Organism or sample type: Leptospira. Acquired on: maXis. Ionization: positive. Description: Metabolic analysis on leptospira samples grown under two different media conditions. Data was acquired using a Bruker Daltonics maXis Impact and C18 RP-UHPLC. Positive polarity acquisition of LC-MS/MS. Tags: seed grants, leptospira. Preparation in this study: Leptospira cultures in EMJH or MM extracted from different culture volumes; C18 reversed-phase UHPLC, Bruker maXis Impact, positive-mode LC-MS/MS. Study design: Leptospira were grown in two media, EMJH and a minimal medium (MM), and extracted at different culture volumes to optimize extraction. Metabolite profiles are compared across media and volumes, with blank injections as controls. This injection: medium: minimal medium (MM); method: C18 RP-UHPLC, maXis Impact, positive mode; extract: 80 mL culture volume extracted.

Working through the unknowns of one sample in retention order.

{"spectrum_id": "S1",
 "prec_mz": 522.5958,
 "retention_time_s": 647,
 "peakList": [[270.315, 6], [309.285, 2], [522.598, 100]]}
Tentative composition C36H76N+. A better scan would help confirm this. (p = 0.77).
Peak assignments: 270.315: C18H40N+ | 522.598: C36H76N+ (precursor)

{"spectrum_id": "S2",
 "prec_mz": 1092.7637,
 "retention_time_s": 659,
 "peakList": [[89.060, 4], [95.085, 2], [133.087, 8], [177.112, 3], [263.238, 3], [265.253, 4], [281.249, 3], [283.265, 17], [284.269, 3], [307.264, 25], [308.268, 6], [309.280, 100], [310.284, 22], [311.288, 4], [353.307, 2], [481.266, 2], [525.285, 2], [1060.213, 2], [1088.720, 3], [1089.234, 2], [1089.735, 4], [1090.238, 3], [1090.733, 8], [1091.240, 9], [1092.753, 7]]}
Tentatively CCCCCCCCC=CCCCCCCCC(=O)OCCOCCOCCOCCOCCOCCOCCOCCOCCOCCOCCOCCOCCOCCOCCOCCOCCOCCO or a related isomer (C54H106O20, [M+NH4]+). (p = 0.67).
Peak assignments: 283.265: C18H35O2+ | 307.264: C20H35O2+ | 309.280: C20H37O2+ | 1092.753: C54H110NO20+ (precursor)
Chance of each structure for C54H106O20 [M+NH4]+: 0.67 CCCCCCCCC=CCCCCCCCC(=O)OCCOCCOCCOCCOCCOCCOCCOCCOCCOCCOCCOCCOCCOCCOCCOCCOCCOCCO | 0.33 other

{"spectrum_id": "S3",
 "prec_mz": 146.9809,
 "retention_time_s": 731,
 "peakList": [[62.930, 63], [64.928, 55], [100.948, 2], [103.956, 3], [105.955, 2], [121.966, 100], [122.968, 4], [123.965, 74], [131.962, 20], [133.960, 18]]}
Reads as inorganic or metal-containing ion. (p = 0.80)

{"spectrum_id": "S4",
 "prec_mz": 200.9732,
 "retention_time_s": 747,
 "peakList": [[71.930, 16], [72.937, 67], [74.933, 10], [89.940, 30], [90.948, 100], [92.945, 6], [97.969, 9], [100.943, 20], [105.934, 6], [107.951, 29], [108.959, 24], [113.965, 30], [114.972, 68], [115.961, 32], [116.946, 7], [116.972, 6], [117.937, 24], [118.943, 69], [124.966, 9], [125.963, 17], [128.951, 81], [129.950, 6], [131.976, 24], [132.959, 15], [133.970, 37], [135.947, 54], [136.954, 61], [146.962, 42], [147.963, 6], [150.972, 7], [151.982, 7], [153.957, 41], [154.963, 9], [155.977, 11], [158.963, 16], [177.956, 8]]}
Reads as inorganic or metal-containing ion. (p = 0.80)
